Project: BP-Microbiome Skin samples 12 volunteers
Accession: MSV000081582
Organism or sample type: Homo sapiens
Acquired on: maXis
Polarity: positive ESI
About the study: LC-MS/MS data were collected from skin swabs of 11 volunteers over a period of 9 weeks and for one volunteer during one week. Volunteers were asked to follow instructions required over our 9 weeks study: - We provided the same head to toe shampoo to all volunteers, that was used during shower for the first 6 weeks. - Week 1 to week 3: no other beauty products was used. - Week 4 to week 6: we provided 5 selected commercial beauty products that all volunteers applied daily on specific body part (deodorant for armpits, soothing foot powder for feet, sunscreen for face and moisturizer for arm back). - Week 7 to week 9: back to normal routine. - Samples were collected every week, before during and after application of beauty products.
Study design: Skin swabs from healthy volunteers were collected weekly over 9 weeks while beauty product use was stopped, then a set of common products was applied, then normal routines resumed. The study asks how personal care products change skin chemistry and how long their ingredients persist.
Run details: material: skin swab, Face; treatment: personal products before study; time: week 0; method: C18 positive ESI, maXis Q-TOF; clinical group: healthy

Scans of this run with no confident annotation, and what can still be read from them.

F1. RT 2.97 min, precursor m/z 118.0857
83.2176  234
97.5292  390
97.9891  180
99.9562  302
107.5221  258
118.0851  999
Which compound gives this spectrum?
Ion formula probably C5H12NO2+. A better scan would help confirm this. Much of the strong signal is not assigned to this ion.

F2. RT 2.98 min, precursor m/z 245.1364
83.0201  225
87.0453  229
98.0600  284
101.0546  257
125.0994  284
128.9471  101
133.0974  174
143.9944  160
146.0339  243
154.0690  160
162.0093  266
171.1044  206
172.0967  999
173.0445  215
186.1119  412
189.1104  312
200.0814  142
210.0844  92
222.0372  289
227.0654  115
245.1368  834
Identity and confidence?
Ion formula probably C12H21O5+. A better scan would help confirm this. Much of the strong signal is not assigned to this ion.

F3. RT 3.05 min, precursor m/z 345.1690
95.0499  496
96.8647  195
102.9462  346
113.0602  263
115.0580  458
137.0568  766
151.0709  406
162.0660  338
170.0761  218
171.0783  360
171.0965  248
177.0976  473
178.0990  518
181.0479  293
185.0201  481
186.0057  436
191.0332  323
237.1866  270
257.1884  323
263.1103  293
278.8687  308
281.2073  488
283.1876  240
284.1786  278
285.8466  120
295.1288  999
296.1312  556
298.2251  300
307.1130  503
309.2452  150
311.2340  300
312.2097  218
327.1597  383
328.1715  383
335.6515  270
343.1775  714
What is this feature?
Composition C20H25O5+; not identified further. A better scan would help confirm this. Much of the strong signal is not assigned to this ion.

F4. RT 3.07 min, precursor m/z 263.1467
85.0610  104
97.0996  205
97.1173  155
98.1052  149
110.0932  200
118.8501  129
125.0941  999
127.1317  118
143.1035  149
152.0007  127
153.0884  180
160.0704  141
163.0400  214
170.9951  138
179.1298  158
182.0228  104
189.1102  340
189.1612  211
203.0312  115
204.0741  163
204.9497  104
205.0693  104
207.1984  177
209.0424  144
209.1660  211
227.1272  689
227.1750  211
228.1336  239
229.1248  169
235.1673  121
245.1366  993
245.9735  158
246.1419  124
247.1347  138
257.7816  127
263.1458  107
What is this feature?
Composition C12H23O6+; not identified further. A better scan would help confirm this. Much of the strong signal is not assigned to this ion.

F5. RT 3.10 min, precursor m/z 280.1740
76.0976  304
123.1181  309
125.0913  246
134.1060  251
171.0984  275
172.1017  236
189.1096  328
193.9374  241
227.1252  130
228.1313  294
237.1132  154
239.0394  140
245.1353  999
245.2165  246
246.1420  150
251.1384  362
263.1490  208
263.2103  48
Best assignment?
Ion formula probably C12H26NO6+. A better scan would help confirm this. Much of the strong signal is not assigned to this ion.

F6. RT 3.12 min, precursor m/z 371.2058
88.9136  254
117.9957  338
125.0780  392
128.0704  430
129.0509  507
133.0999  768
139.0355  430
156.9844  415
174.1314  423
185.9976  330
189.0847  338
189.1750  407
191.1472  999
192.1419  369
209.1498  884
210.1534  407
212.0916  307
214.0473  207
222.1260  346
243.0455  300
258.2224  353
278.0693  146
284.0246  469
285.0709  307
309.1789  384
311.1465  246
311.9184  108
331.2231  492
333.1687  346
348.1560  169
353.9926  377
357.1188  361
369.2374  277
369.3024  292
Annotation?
Ion formula probably C19H31O7+. A better scan would help confirm this. Much of the strong signal is not assigned to this ion.

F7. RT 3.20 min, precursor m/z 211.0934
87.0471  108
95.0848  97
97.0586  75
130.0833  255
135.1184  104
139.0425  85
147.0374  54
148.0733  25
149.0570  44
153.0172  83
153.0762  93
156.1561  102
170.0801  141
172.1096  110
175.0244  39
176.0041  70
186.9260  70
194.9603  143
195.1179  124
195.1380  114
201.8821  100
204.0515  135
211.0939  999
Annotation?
Composition C9H16NaO4+; not identified further. This ion alone may not settle the call.

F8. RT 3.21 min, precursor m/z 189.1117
83.0853  77 (C6H11+)
87.0416  65
95.0867  85 (C7H11+ (loss of C2H6O4))
97.1000  256 (C7H13+ (loss of C2H4O4))
97.1252  125
99.0803  62 (C6H11O+ (loss of C3H6O3))
101.0969  73 (C6H13O+ (loss of C3H4O3))
105.9611  63
107.0834  82
122.1034  71
125.0967  699 (C8H13O+ (loss of CH2O2 + H2O))
130.0877  128
142.0947  151
143.1083  102
144.1112  102
147.9717  77
149.9564  96
152.9508  62
153.0934  225
165.0303  56
169.8015  28
170.9692  48
171.1000  538 (C9H15O3+ (loss of H2O))
172.1009  119
173.1135  102
186.1847  68
189.1126  999 (C9H17O4+ (precursor))
Best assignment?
[M+H]+ of C9H16O4; best candidate, uncertain: Azelaic acid, O=C(O)CCCCCCCC(=O)O. Likely class: Fatty Acyls.
Possible structures for C9H16O4 [M+H]+ (probability): Azelaic acid, O=C(O)CCCCCCCC(=O)O: 0.64; something else: 0.36

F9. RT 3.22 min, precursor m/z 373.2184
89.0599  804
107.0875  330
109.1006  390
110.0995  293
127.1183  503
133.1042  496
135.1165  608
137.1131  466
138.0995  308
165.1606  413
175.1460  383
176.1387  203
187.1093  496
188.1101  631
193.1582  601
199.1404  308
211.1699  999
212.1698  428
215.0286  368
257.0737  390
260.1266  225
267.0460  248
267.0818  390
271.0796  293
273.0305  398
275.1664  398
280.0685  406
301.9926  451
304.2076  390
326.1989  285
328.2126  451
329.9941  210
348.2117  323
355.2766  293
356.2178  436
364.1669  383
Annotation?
Composition C19H33O7+; not identified further. A better scan would help confirm this. Much of the strong signal is not assigned to this ion.

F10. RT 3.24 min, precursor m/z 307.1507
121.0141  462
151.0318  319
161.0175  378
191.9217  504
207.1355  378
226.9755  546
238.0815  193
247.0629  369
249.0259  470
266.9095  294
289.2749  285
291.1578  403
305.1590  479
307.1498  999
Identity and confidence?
Ion formula probably C15H24NaO5+. This ion alone may not settle the call. Much of the strong signal is not assigned to this ion.

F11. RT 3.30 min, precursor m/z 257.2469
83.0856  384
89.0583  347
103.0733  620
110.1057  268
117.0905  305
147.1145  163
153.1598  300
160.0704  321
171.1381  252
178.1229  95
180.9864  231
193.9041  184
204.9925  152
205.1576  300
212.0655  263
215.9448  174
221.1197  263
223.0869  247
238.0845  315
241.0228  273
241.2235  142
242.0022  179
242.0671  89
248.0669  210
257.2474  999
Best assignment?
Ion formula probably C16H33O2+. Much of the strong signal is not assigned to this ion.

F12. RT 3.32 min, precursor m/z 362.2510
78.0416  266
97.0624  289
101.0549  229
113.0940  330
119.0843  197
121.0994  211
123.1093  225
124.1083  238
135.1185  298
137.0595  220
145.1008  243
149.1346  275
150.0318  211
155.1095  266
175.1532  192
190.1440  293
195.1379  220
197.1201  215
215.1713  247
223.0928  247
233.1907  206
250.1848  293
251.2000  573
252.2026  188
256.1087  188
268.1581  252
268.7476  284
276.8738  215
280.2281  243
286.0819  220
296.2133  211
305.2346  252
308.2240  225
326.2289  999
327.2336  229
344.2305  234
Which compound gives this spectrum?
Ion formula probably C18H36NO6+. A better scan would help confirm this. Much of the strong signal is not assigned to this ion.

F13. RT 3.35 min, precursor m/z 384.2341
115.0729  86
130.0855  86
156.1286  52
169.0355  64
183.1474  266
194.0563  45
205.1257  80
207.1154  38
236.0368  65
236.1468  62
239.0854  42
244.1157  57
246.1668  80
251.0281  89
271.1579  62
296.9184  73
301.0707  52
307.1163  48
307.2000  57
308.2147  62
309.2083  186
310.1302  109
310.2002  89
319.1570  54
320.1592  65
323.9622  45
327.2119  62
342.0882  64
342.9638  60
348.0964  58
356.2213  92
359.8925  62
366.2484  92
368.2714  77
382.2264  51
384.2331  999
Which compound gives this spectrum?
Composition C18H35NNaO6+; not identified further. This ion alone may not settle the call.

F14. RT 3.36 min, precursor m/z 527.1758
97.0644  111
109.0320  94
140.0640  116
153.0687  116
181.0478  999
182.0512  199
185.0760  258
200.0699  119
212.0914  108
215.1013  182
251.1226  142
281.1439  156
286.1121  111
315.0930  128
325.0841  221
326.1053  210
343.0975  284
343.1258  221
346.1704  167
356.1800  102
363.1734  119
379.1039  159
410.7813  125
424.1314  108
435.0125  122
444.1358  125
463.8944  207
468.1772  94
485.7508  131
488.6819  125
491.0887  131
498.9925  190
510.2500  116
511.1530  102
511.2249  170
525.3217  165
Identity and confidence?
Composition C24H31O13+; not identified further. A better scan would help confirm this. Much of the strong signal is not assigned to this ion.

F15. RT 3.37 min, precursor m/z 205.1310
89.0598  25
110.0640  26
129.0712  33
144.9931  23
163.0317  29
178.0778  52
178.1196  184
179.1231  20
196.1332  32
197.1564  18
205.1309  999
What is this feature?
Composition C10H18N2NaO+; not identified further. This ion alone may not settle the call.

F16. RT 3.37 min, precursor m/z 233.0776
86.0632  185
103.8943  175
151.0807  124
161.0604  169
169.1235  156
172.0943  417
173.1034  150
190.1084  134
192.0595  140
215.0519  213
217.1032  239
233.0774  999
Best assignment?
Ion formula probably C11H14NaO4+. This ion alone may not settle the call.
